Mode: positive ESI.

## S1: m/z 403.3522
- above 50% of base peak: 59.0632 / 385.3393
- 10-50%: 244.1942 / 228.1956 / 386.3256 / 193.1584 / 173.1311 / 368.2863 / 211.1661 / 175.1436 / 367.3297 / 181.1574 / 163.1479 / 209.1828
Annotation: Neutral losses: NH3 to 386.3256, H2O to 385.3393, 2 H2O to 367.3297. By mass alone: 163.1479 C12H19+. Observed at 3.2 min.

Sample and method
Organism: Mus musculus
Genotype: wild type
Treatment: palmitate + oleate
Method: QTOF positive mode
Material: macrophages
Study: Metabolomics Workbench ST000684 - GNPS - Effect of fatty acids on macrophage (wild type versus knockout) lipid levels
